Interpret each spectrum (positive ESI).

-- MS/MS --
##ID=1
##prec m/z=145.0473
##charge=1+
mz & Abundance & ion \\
41.0379 & 38 & C3H5+ loss of C3H4O4 \\
42.9875 & 22 &  \\
43.0173 & 72 & C2H3O+ loss of C4H6O3 \\
44.0140 & 25 &  \\
45.0330 & 30 & C2H5O+ loss of C4H4O3 \\
45.9993 & 29 &  \\
47.9119 & 6 &  \\
56.0497 & 22 &  \\
57.0322 & 98 & C3H5O+ loss of C3H4O3 \\
58.9951 & 32 &  \\
60.0431 & 22 &  \\
67.0530 & 25 & C5H7+ loss of CH2O4 \\
67.8829 & 6 &  \\
71.0491 & 19 & C4H7O+ loss of C2H2O3 \\
84.0788 & 6 &  \\
85.0270 & 100 & C4H5O2+ loss of C2H4O2 \\
103.0258 & 6 &  \\
132.9677 & 6 &  \\
Result: The ion is C6H9O4+. A better scan would help confirm this. Estimated probability 0.95. Retention time: 4.5 min. Energy setting: 20.

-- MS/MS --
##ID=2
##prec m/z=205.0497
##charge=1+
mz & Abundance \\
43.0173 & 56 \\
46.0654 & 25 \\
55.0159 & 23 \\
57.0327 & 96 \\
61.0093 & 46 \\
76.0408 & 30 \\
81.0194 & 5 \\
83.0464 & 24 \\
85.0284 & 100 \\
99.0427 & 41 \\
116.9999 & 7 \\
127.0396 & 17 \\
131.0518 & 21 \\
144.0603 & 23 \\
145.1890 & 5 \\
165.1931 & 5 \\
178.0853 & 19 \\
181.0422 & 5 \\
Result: Fragments with one fitting formula: 57.0327 C3H5O+, 55.0159 C3H3O+, 46.0654 C2H8N+, 43.0173 C2H3O+. Retention time: 4.5 min. Energy setting: 20.

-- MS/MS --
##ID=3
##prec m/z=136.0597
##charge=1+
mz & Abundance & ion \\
42.0351 & 40 & C2H4N+ loss of C3H2N4 \\
51.0224 & 51 &  \\
53.0377 & 77 &  \\
54.0096 & 72 &  \\
55.0285 & 48 & C2H3N2+ loss of C3H3N3 \\
65.0436 & 38 &  \\
74.0217 & 8 &  \\
91.0539 & 48 &  \\
107.0478 & 32 &  \\
113.9817 & 8 &  \\
119.0335 & 47 & C5H3N4+ loss of NH3 \\
136.0596 & 100 & C5H6N5+ precursor \\
Result: The ion is C5H6N5+. A better scan would help confirm this. Estimated probability 0.91. Retention time: 4.5 min. Energy setting: 20.

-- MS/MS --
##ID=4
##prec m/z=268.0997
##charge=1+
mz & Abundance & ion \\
55.0163 & 4 &  \\
57.0323 & 7 & C3H5O+ \\
119.0330 & 12 &  \\
136.0596 & 100 &  \\
137.0637 & 5 &  \\
Result: [M+H]+ of C10H13N5O4, probably Adenosine, Nc1ncnc2c1ncn2C1OC(CO)C(O)C1O. Estimated probability 0.89. Retention time: 4.5 min. Energy setting: 20.
Chance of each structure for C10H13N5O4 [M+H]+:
  Adenosine, Nc1ncnc2c1ncn2C1OC(CO)C(O)C1O (0.89)
  none of these (0.11)

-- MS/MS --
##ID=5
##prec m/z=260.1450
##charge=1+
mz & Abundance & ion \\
41.0380 & 8 & C3H5+ \\
43.0171 & 31 & C2H3O+ \\
44.0495 & 9 & C2H6N+ \\
53.0377 & 21 & C4H5+ \\
57.0323 & 8 & C3H5O+ \\
58.0645 & 9 & C3H8N+ \\
59.0486 & 23 & C3H7O+ \\
60.0799 & 48 & C3H10N+ \\
65.0380 & 12 & C5H5+ loss of C7H17NO5 \\
85.0269 & 73 & C4H5O2+ loss of C8H17NO3 \\
91.0527 & 21 & C7H7+ loss of C5H15NO5 \\
99.0412 & 8 &  \\
117.0536 & 6 & C5H9O3+ loss of C7H13NO2 \\
119.0464 & 13 &  \\
136.0728 & 100 &  \\
145.0635 & 8 & C10H9O+ loss of C2H13NO4 \\
156.0984 & 6 &  \\
163.0732 & 10 & C10H11O2+ loss of C2H11NO3 \\
169.0585 & 6 &  \\
180.0990 & 10 &  \\
216.0283 & 44 &  \\
260.1451 & 28 & C12H22NO5+ precursor \\
Result: Tentatively the lipid CAR 5:1;O (C12H21NO5, [M+H]+). Estimated probability 0.67. Retention time: 4.6 min. Energy setting: 20.

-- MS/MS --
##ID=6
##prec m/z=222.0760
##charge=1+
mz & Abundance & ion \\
41.0409 & 16 &  \\
43.0170 & 100 & C2H3O+ loss of C6H13NO3S \\
53.0368 & 28 & C4H5+ loss of C4H11NO4S \\
54.0409 & 16 &  \\
57.0321 & 90 & C3H5O+ loss of C5H11NO3S \\
61.0091 & 35 & C2H5S+ loss of C6H11NO4 \\
63.0224 & 12 & C5H3+ loss of C3H13NO4S \\
65.0362 & 15 &  \\
81.0432 & 12 &  \\
85.0274 & 90 & C4H5O2+ loss of C4H11NO2S \\
86.0294 & 15 &  \\
103.0510 & 13 &  \\
104.0465 & 14 &  \\
121.0159 & 14 &  \\
127.0357 & 19 &  \\
130.0615 & 22 &  \\
131.0646 & 15 &  \\
132.0414 & 17 &  \\
133.0456 & 32 &  \\
135.0092 & 11 & C4H7O3S+ loss of C4H9NO \\
145.0478 & 67 & C6H9O4+ loss of C2H7NS \\
157.0743 & 12 &  \\
Result: Best ion formula, uncertain: C8H16NO4S+. This spectrum alone may not be enough to confirm it. Estimated probability 0.54. Retention time: 4.6 min. Energy setting: 20.

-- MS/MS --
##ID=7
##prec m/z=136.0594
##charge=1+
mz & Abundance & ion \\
41.0371 & 60 &  \\
42.0327 & 42 & C2H4N+ loss of C3H2N4 \\
43.0291 & 92 &  \\
53.0386 & 100 &  \\
55.0170 & 62 &  \\
55.0285 & 89 & C2H3N2+ loss of C3H3N3 \\
61.0284 & 11 &  \\
65.0128 & 61 & C3HN2+ loss of C2H5N3 \\
65.0841 & 11 &  \\
68.0473 & 65 &  \\
91.0493 & 15 &  \\
98.9290 & 11 &  \\
100.1270 & 11 &  \\
106.1132 & 11 &  \\
134.0774 & 11 &  \\
Result: Best ion formula, uncertain: C5H6N5+. A better scan would help confirm this. Estimated probability 0.81. Retention time: 4.6 min. Energy setting: 20.

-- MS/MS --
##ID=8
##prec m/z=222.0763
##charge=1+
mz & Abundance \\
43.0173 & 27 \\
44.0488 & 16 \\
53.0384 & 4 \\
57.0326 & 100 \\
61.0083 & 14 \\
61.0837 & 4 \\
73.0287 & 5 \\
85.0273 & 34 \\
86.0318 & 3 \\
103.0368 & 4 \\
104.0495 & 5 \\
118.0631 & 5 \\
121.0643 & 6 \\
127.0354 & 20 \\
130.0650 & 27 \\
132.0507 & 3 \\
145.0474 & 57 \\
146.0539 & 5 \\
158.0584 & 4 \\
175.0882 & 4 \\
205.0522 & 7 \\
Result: Ranked ion formulas (unconfirmed): C11H12NO4+ (79% of fragment height); C8H16NO4S+ (75% of fragment height). Top candidate: [M+H]+ of C11H11NO4. If C11H12NO4+: fragments: 158.0584 C10H8NO+, 145.0474 C6H9O4+, 130.0650 C9H8N+, 121.0643 C8H9O+, 118.0631 C8H8N+, 104.0495 C7H6N+, 103.0368 C4H7O3+, 85.0273 C4H5O2+, 73.0287 C3H5O2+, 57.0326 C3H5O+, 44.0488 C2H6N+, 43.0173 C2H3O+. Retention time: 4.6 min. Energy setting: 20.

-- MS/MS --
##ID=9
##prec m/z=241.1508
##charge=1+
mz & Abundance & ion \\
41.0380 & 6 & C3H5+ \\
42.0340 & 6 & C2H4N+ loss of C10H17NO3 \\
43.0528 & 7 & C3H7+ loss of C9H14N2O3 \\
44.0121 & 6 & CH2NO+ loss of C11H19NO2 \\
44.0485 & 6 & C2H6N+ loss of C10H15NO3 \\
45.0321 & 13 & C2H5O+ loss of C10H16N2O2 \\
55.0528 & 11 & C4H7+ loss of C8H14N2O3 \\
56.9407 & 5 &  \\
58.0641 & 91 & C3H8N+ loss of C9H13NO3 \\
66.0363 & 8 &  \\
67.0542 & 9 & C5H7+ loss of C7H14N2O3 \\
68.0485 & 13 & C4H6N+ loss of C8H15NO3 \\
70.0647 & 12 & C4H8N+ loss of C8H13NO3 \\
71.0487 & 9 & C4H7O+ loss of C8H14N2O2 \\
83.0622 & 6 &  \\
122.0208 & 6 &  \\
150.0543 & 7 &  \\
151.0570 & 6 &  \\
152.1159 & 6 &  \\
180.0998 & 9 & C10H14NO2+ loss of C2H7NO \\
196.0940 & 18 & C10H14NO3+ loss of C2H7N \\
241.1519 & 100 & C12H21N2O3+ precursor \\
Result: Best ion formula, uncertain: C12H21N2O3+. A better scan would help confirm this. Estimated probability 0.78. Retention time: 4.6 min. Energy setting: 20.

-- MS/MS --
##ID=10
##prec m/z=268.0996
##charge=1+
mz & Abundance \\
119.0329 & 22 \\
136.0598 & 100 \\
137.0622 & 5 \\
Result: [M+H]+ of C10H13N5O4, probably Adenosine, Nc1ncnc2c1ncn2C1OC(CO)C(O)C1O. Estimated probability 0.89. Retention time: 4.6 min. Energy setting: 20.
Chance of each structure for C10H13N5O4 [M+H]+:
  Adenosine, Nc1ncnc2c1ncn2C1OC(CO)C(O)C1O (0.89)
  none of these (0.11)

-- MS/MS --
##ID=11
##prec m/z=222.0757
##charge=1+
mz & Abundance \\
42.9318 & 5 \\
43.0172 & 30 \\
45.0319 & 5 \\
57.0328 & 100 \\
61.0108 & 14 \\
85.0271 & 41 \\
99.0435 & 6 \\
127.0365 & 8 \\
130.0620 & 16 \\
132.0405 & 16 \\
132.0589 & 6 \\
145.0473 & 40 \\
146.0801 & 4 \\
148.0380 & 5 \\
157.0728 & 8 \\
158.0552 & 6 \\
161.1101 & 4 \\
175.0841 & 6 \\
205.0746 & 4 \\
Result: Ranked ion formulas (unconfirmed): C11H12NO4+ (79% of fragment height); C8H16NO4S+ (89% of fragment height). Top candidate: [M+H]+ of C11H11NO4. If C11H12NO4+: fragment formulas: 148.0380 C8H6NO2+, 145.0473 C6H9O4+, 127.0365 C6H7O3+, 99.0435 C5H7O2+, 85.0271 C4H5O2+, 57.0328 C3H5O+, 45.0319 C2H5O+, 43.0172 C2H3O+. Retention time: 4.6 min. Energy setting: 20.

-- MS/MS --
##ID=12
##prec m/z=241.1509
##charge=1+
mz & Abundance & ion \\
43.0165 & 9 & C2H3O+ loss of C10H18N2O2 \\
44.0163 & 7 &  \\
44.0488 & 23 & C2H6N+ loss of C10H15NO3 \\
45.0355 & 7 &  \\
46.0397 & 7 &  \\
55.0528 & 21 & C4H7+ loss of C8H14N2O3 \\
55.0624 & 8 &  \\
56.0582 & 14 &  \\
58.0640 & 65 & C3H8N+ loss of C9H13NO3 \\
59.0479 & 11 & C3H7O+ loss of C9H14N2O2 \\
60.9931 & 11 & CHO3+ loss of C11H20N2 \\
72.0783 & 7 &  \\
101.0583 & 8 & C5H9O2+ loss of C7H12N2O \\
107.0463 & 9 & C2H7N2O3+ loss of C10H14 \\
108.0403 & 9 &  \\
151.0302 & 12 &  \\
162.0513 & 9 &  \\
181.0975 & 9 & C9H13N2O2+ loss of C3H8O \\
186.2193 & 11 &  \\
195.1082 & 8 &  \\
196.0941 & 20 & C10H14NO3+ loss of C2H7N \\
241.1507 & 100 & C12H21N2O3+ precursor \\
Result: Best ion formula, uncertain: C12H21N2O3+. A better scan would help confirm this. Estimated probability 0.78. Retention time: 4.6 min. Energy setting: 20.

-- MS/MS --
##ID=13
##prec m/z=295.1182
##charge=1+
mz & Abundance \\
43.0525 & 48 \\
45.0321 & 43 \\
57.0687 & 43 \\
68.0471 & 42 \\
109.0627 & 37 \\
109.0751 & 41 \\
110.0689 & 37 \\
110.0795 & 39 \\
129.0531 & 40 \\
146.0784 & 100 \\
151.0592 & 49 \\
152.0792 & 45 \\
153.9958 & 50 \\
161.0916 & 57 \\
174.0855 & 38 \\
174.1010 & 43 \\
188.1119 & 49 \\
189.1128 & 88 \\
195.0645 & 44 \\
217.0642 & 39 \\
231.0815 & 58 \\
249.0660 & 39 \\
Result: Fragments with one fitting formula: 57.0687 C4H9+, 45.0321 C2H5O+, 43.0525 C3H7+. Retention time: 4.6 min. Energy setting: 20.

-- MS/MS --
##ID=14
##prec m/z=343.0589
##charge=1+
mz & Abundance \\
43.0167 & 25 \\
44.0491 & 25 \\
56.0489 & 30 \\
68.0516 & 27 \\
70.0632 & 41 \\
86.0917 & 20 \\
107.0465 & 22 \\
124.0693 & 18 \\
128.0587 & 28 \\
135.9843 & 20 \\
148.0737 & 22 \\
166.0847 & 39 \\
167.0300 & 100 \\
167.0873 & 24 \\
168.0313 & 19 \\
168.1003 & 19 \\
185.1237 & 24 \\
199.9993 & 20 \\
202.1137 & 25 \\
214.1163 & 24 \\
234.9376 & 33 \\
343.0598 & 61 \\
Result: Neutral losses: C6H8O6 to 167.0300. Fragments with one fitting formula: 70.0632 C4H8N+, 56.0489 C3H6N+, 44.0491 C2H6N+, 43.0167 C2H3O+. Possible markers: 70.0632 (proline immonium). Retention time: 4.6 min. Energy setting: 20.

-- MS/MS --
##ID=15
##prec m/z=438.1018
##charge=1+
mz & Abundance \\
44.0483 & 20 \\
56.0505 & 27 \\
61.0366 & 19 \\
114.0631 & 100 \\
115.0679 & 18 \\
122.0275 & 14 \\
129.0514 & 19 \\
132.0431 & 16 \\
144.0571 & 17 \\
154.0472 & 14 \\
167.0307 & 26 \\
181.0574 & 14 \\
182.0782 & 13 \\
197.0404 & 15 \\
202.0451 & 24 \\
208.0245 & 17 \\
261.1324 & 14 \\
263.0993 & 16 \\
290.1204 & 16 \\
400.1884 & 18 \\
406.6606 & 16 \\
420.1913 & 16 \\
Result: Fragments with one fitting formula: 56.0505 C3H6N+, 44.0483 C2H6N+. Retention time: 4.6 min. Energy setting: 20.

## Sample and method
Species: Homo sapiens
Instrument: Bruker TIMS tof MS
Preparation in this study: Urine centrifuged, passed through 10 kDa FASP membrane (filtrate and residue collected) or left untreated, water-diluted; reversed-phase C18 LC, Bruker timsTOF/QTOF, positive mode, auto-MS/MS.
Material: urine
Extract: untreated raw urine
Sample: factor: Metabolite peak Area; chromatography: Reversed phase; Bruker Intensity Solo 1.8 C18-2 (2.1 × 100 mm 1.8 μm 90 Å); sample source: Urine
Study: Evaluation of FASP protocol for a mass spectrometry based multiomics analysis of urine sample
